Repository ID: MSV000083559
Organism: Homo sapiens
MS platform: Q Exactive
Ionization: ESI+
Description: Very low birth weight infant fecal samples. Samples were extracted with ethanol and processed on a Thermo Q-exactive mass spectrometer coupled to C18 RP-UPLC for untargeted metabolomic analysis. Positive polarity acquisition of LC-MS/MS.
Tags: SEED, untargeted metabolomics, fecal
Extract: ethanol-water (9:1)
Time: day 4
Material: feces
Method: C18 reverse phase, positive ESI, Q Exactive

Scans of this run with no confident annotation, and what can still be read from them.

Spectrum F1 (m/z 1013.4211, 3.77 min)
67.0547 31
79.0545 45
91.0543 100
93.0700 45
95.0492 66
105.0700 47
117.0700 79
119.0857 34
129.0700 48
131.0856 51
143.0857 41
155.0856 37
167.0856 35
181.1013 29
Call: Low-mass fragments fit 155.0856 C12H11+, 143.0857 C11H11+, 131.0856 C10H11+, 129.0700 C10H9+, 119.0857 C9H11+, 117.0700 C9H9+, 105.0700 C8H9+, 93.0700 C7H9+, 91.0543 C7H7+, 79.0545 C6H7+, 67.0547 C5H7+. Commonly read as 91.0543 (benzyl or tropylium), though other structures fit. No confident formula. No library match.

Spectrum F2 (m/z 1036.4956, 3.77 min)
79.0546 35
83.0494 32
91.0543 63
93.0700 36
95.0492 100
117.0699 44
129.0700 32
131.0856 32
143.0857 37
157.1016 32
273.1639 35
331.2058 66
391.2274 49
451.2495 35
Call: Low-mass fragments fit 157.1016 C12H13+, 143.0857 C11H11+, 131.0856 C10H11+, 129.0700 C10H9+, 117.0699 C9H9+, 93.0700 C7H9+, 91.0543 C7H7+, 79.0546 C6H7+. Commonly read as 91.0543 (benzyl or tropylium), though other structures fit. No confident formula. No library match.

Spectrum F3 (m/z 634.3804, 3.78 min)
97.1013 45 C7H13+
107.0857 14 C8H11+
121.1013 20 C9H13+
125.0962 60 C8H13O+
139.1118 28 C9H15O+
153.0914 18 C9H13O2+
189.1122 49 C9H17O4+
203.1279 30 C10H19O4+
227.1280 100 C12H19O4+
241.1435 52 C13H21O4+
397.2230 17 C21H33O7+
411.2378 40 C22H35O7+
415.2326 24 C21H35O8+
429.2484 46 C22H37O8+
Call: Ion formula probably C31H56NO12+.

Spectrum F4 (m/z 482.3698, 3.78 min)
57.0340 100 C3H5O+
59.0497 30 C3H7O+
81.0701 10 C6H9+
95.0856 5 C7H11+
97.1012 4 C7H13+
99.0805 21 C6H11O+
101.0963 6 C6H13O+
107.0854 5 C8H11+
115.0755 17 C6H11O2+
117.0910 8 C6H13O2+
125.0961 6 C8H13O+
149.0600 7 C9H9O2+
157.1225 49 C9H17O2+
158.1262 5
Call: Likely formula C24H48O8 ([M+NH4]+, ion C24H52NO8+). Confidence 0.86.
Chance of each structure for C24H48O8 [M+NH4]+: C=CCOCC(C)OCC(C)OCC(C)OCC(C)OCC(C)OCC(C)OCC(C)O (in silico) 10%; 1,5,9,13,17,21,25,29-octaoxacyclodotriacontane, C1COCCCOCCCOCCCOCCCOCCCOCCCOCCCOC1 8%; other 82%

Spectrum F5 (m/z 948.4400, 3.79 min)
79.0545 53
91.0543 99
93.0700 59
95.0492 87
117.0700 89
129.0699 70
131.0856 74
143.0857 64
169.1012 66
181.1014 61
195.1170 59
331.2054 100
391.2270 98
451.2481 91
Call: Low-mass fragments fit 169.1012 C13H13+, 143.0857 C11H11+, 131.0856 C10H11+, 129.0699 C10H9+, 117.0700 C9H9+, 93.0700 C7H9+, 91.0543 C7H7+, 79.0545 C6H7+. Commonly read as 91.0543 (benzyl or tropylium), though other structures fit. No confident formula. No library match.

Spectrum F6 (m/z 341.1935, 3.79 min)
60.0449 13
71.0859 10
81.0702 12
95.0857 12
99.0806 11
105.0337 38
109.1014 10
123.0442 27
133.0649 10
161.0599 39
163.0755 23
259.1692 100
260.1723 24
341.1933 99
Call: Low-mass fragments fit 109.1014 C8H13+, 95.0857 C7H11+, 81.0702 C6H9+, 71.0859 C5H11+, 60.0449 C2H6NO+. No confident formula. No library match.

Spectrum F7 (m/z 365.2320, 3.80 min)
71.0859 11 C5H11+
99.0807 10 C6H11O+
139.1118 12 C9H15O+
149.0599 19 C9H9O2+
163.0752 10 C10H11O2+
193.1224 100 C12H17O2+
194.1258 14
197.1899 11 C13H25O+
211.0947 9 C9H16NaO4+
237.1100 10 C11H18NaO4+
249.1098 20 C12H18NaO4+
249.1457 8 C13H22NaO3+
291.1959 8 C18H27O3+ (loss of CH7NaO2)
365.2314 40 precursor
Call: Ion formula probably C19H34NaO5+. Another ion of the same compound would help confirm this. Confidence 0.64.

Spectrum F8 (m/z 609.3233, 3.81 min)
73.0287 33 C3H5O2+
81.0701 21 C6H9+
87.0442 34 C4H7O2+
89.0598 100 C4H9O2+
93.0700 20 C7H9+
95.0858 17 C7H11+
102.0678 19
119.0856 20 C9H11+
125.0961 28 C8H13O+
133.0860 67 C6H13O3+
133.1013 17 C10H13+
161.1325 24 C12H17+
177.1130 20 C8H17O4+
609.3232 30 precursor
Call: Ion formula probably C30H50NaO11+.

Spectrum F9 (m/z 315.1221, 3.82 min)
105.0333 32 C7H5O+ benzoyl
106.0366 2
149.0594 100 C9H9O2+ (piece *CCOC(=O)c1ccccc1)
150.0628 10
Call: Likely Diethylene glycol dibenzoate, O=C(OCCOCCOC(=O)c1ccccc1)c1ccccc1 (C18H18O5, [M+H]+). Confidence 0.84.
Chance of each structure for C18H18O5 [M+H]+: Diethylene glycol dibenzoate, O=C(OCCOCCOC(=O)c1ccccc1)c1ccccc1 84%; other 16%

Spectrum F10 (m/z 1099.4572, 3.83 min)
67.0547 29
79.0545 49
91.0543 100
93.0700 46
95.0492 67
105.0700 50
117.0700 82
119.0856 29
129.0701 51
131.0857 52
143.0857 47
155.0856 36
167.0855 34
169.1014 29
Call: Low-mass fragments fit 169.1014 C13H13+, 155.0856 C12H11+, 143.0857 C11H11+, 131.0857 C10H11+, 129.0701 C10H9+, 119.0856 C9H11+, 117.0700 C9H9+, 105.0700 C8H9+, 93.0700 C7H9+, 91.0543 C7H7+, 79.0545 C6H7+, 67.0547 C5H7+. Commonly read as 91.0543 (benzyl or tropylium), though other structures fit. No confident formula. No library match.

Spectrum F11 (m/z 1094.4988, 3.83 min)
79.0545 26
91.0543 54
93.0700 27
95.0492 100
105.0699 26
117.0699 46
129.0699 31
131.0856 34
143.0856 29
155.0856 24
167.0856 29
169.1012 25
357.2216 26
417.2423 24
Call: Low-mass fragments fit 169.1012 C13H13+, 155.0856 C12H11+, 143.0856 C11H11+, 131.0856 C10H11+, 129.0699 C10H9+, 117.0699 C9H9+, 105.0699 C8H9+, 93.0700 C7H9+, 91.0543 C7H7+, 79.0545 C6H7+. Commonly read as 91.0543 (benzyl or tropylium), though other structures fit. No confident formula. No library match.

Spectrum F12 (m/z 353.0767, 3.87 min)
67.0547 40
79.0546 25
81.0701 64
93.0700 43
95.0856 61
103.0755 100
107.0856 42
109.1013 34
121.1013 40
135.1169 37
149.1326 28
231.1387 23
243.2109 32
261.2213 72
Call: Low-mass fragments fit 149.1326 C11H17+, 135.1169 C10H15+, 121.1013 C9H13+, 109.1013 C8H13+, 107.0856 C8H11+, 95.0856 C7H11+, 93.0700 C7H9+, 81.0701 C6H9+, 79.0546 C6H7+, 67.0547 C5H7+. No confident formula. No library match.

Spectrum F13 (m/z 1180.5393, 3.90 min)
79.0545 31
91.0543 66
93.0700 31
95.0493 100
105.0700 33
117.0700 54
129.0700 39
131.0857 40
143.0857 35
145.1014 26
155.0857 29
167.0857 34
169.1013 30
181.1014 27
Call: Low-mass fragments fit 169.1013 C13H13+, 155.0857 C12H11+, 145.1014 C11H13+, 143.0857 C11H11+, 131.0857 C10H11+, 129.0700 C10H9+, 117.0700 C9H9+, 105.0700 C8H9+, 93.0700 C7H9+, 91.0543 C7H7+, 79.0545 C6H7+. Commonly read as 91.0543 (benzyl or tropylium), though other structures fit. No confident formula. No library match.

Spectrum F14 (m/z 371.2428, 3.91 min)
55.0548 16 C4H7+
57.0704 100 C4H9+
67.0546 17 C5H7+
83.0857 19 C6H11+
93.0700 28 C7H9+
97.1013 67 C7H13+
107.0856 16 C8H11+
109.1013 17 C8H13+
125.0962 77 C8H13O+
127.1118 44 C8H15O+
171.1017 12 C9H15O3+
189.1122 48 C9H17O4+
227.1281 19 C12H19O4+
371.2427 49 precursor
Call: Ion formula probably C20H35O6+. Confidence 0.88.

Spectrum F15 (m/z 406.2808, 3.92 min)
57.0704 37 C4H9+
97.1013 29 C7H13+
109.1012 11 C8H13+
125.0962 47 C8H13O+
127.1118 28 C8H15O+
149.0599 10 C9H9O2+
171.1018 12 C9H15O3+
189.1122 41 C9H17O4+
201.1486 55 C11H21O3+
227.1281 68
228.1313 9
245.1383 28 C12H21O5+
371.2432 100 C20H35O6+ (loss of H2O + NH3)
372.2465 24
Call: Ion formula probably C20H40NO7+.

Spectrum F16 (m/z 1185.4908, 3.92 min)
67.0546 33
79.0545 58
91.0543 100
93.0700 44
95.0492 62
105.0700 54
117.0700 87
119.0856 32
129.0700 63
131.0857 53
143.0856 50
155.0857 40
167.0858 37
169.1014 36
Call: Low-mass fragments fit 169.1014 C13H13+, 155.0857 C12H11+, 143.0856 C11H11+, 131.0857 C10H11+, 129.0700 C10H9+, 119.0856 C9H11+, 117.0700 C9H9+, 105.0700 C8H9+, 93.0700 C7H9+, 91.0543 C7H7+, 79.0545 C6H7+, 67.0546 C5H7+. Commonly read as 91.0543 (benzyl or tropylium), though other structures fit. No confident formula. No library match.

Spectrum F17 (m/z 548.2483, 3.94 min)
59.0497 14 C3H7O+
89.0599 26 C4H9O2+
95.0858 9 C7H11+
105.0338 15 C7H5O+
117.0910 8 C6H13O2+
125.0963 14 C8H13O+
133.0862 15 C6H13O3+
149.0599 100 C9H9O2+
150.0634 8
163.0756 39 C10H11O2+
189.1120 7 C9H17O4+
193.0860 15 C11H13O3+
227.1281 10 C12H19O4+
492.4051 16
Call: Ion formula probably C28H38NO10+. Confidence 0.57.
Chance of each structure for C28H34O10 [M+NH4]+: bis[2-(2-benzoyloxyethoxy)ethyl] hexanedioate, O=C(CCCCC(=O)OCCOCCOC(=O)c1ccccc1)OCCOCCOC(=O)c1ccccc1 30%; other 70%

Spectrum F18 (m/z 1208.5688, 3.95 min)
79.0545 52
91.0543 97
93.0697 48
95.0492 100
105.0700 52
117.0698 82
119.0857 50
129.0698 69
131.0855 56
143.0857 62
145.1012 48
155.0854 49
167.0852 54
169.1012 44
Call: Low-mass fragments fit 169.1012 C13H13+, 155.0854 C12H11+, 145.1012 C11H13+, 143.0857 C11H11+, 131.0855 C10H11+, 129.0698 C10H9+, 119.0857 C9H11+, 117.0698 C9H9+, 105.0700 C8H9+, 93.0697 C7H9+, 91.0543 C7H7+, 79.0545 C6H7+. Commonly read as 91.0543 (benzyl or tropylium), though other structures fit. No confident formula. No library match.

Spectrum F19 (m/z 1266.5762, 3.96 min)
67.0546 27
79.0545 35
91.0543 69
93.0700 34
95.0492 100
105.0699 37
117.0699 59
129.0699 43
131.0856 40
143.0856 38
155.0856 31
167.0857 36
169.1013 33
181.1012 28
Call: Low-mass fragments fit 169.1013 C13H13+, 155.0856 C12H11+, 143.0856 C11H11+, 131.0856 C10H11+, 129.0699 C10H9+, 117.0699 C9H9+, 105.0699 C8H9+, 93.0700 C7H9+, 91.0543 C7H7+, 79.0545 C6H7+, 67.0546 C5H7+. Commonly read as 91.0543 (benzyl or tropylium), though other structures fit. No confident formula. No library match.

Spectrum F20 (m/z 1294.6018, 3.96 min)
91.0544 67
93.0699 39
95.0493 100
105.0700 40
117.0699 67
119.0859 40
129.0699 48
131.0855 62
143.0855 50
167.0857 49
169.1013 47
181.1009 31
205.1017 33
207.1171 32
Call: Low-mass fragments fit 169.1013 C13H13+, 143.0855 C11H11+, 131.0855 C10H11+, 129.0699 C10H9+, 119.0859 C9H11+, 117.0699 C9H9+, 105.0700 C8H9+, 93.0699 C7H9+, 91.0544 C7H7+. Commonly read as 91.0544 (benzyl or tropylium), though other structures fit. No confident formula. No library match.

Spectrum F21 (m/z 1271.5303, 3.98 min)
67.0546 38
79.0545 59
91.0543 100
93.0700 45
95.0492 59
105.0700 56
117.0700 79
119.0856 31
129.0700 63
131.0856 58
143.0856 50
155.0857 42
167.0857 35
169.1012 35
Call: Low-mass fragments fit 169.1012 C13H13+, 155.0857 C12H11+, 143.0856 C11H11+, 131.0856 C10H11+, 129.0700 C10H9+, 119.0856 C9H11+, 117.0700 C9H9+, 105.0700 C8H9+, 93.0700 C7H9+, 91.0543 C7H7+, 79.0545 C6H7+, 67.0546 C5H7+. Commonly read as 91.0543 (benzyl or tropylium), though other structures fit. No confident formula. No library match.

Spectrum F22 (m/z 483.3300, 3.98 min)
81.0701 18 C6H9+
89.0598 18
95.0856 25 C7H11+
97.1013 26 C7H13+
123.0805 47 C8H11O+
125.0962 33 C8H13O+
180.9898 100
311.2576 27 C19H35O3+
401.3044 21 C26H41O3+ (loss of CH6O4)
429.3002 57 C27H41O4+ (loss of 3 H2O)
447.3095 79 C27H43O5+ (loss of 2 H2O)
448.3121 25
465.3217 49 C27H45O6+ (loss of H2O)
466.3244 18
Call: Ion formula probably C27H47O7+. A better scan would help confirm this. Confidence 0.75.

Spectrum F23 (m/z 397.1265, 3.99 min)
71.0859 6 C5H11+
85.1014 7 C6H13+
89.0599 11 C4H9O2+
95.0857 6 C7H11+
105.0336 43 C7H5O+
149.0600 16 C9H9O2+
150.0632 12
163.0756 49 C10H11O2+
199.1328 7
209.1176 7 C12H17O3+
231.0630 44 C11H12NaO4+
245.0786 100 C12H14NaO4+
246.0821 12
277.1045 15 C13H18NaO5+
Call: Likely formula C20H22O7 ([M+Na]+, ion C20H22NaO7+). Confidence 0.70.

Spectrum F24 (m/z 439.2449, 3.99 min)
55.0548 7 C4H7+
57.0704 4
59.0497 6 C3H7O+
89.0599 5 C4H9O2+
149.0598 4
152.9949 14 C3H6O5P+
162.9792 16 C4H4O5P+
180.9898 100 C4H6O6P+
181.9930 4
199.0004 5 C4H8O7P+
235.0368 14 C8H12O6P+
237.0525 11 C8H14O6P+
255.0632 3
311.1252 5 C12H24O7P+
Call: Likely formula C20H39O8P ([M+H]+, ion C20H40O8P+). Confidence 0.79.
Chance of each structure for C20H39O8P [M+H]+: CCCCOC(=O)C(CC(=O)OCCCCO)P(=O)(OCCCC)OCCCC (in silico) 12%; CCCCOC(=O)C(CC(=O)OCC(O)CC)P(=O)(OCCCC)OCCCC (in silico) 3%; other 85%

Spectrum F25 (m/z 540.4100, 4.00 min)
57.0341 100 C3H5O+
59.0497 31 C3H7O+
81.0701 9 C6H9+
89.0598 10 C4H9O2+
99.0805 23 C6H11O+
101.0962 7 C6H13O+
105.0336 10 C7H5O+
115.0755 16 C6H11O2+
117.0911 10 C6H13O2+
125.0962 7 C8H13O+
133.0861 6 C6H13O3+
149.0599 15 C9H9O2+
157.1226 48 C9H17O2+
421.1470 6
Call: Likely formula C27H54O9 ([M+NH4]+, ion C27H58NO9+). Class: Organooxygen compounds. A better scan would help confirm this. Confidence 0.82.
Chance of each structure for C27H54O9 [M+NH4]+: C=CCOCC(C)OCC(C)OCC(C)OCC(C)OCC(C)OCC(C)OCC(C)OCC(C)O (in silico) 16%; other 84%

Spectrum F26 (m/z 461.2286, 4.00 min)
57.0704 11 C4H9+
95.0855 12 C7H11+
105.0336 16 C7H5O+
109.1014 9 C8H13+
119.0857 20 C9H11+
125.0961 11 C8H13O+
149.0599 36 C9H9O2+
163.0755 12 C10H11O2+
175.0130 10 C4H9NaO4P+
179.0682 15 C8H12NaO3+
259.0347 16 C8H13NaO6P+
277.1436 27
315.0965 17 C12H21NaO6P+
461.2273 100 precursor
Call: Likely formula C20H39O8P ([M+Na]+, ion C20H39NaO8P+). Another ion of the same compound would help confirm this. Confidence 0.73.

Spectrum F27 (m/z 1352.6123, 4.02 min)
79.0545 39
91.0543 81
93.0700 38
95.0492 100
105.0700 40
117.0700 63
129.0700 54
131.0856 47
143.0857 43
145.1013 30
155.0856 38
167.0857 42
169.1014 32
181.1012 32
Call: Low-mass fragments fit 169.1014 C13H13+, 155.0856 C12H11+, 145.1013 C11H13+, 143.0857 C11H11+, 131.0856 C10H11+, 129.0700 C10H9+, 117.0700 C9H9+, 105.0700 C8H9+, 93.0700 C7H9+, 91.0543 C7H7+, 79.0545 C6H7+. Commonly read as 91.0543 (benzyl or tropylium), though other structures fit. No confident formula. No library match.

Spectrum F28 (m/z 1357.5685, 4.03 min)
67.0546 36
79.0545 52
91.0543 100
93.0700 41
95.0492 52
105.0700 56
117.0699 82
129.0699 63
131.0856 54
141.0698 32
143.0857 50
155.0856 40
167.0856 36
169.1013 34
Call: Low-mass fragments fit 169.1013 C13H13+, 155.0856 C12H11+, 143.0857 C11H11+, 141.0698 C11H9+, 131.0856 C10H11+, 129.0699 C10H9+, 117.0699 C9H9+, 105.0700 C8H9+, 93.0700 C7H9+, 91.0543 C7H7+, 79.0545 C6H7+, 67.0546 C5H7+. Commonly read as 91.0543 (benzyl or tropylium), though other structures fit. No confident formula. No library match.

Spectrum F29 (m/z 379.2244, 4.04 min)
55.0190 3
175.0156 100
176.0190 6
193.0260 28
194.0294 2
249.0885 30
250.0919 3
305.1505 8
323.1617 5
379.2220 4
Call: Candidate ion formulas, none certain: C18H36O6P+ 0.58; C23H32NaO3+ 0.08. If right, neutral C18H35O6P, [M+H]+. Under C18H36O6P+: fragment formulas: 323.1617 C14H28O6P+, 305.1505 C14H26O5P+, 249.0885 C10H18O5P+, 193.0260 C6H10O5P+, 175.0156 C6H8O4P+. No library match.
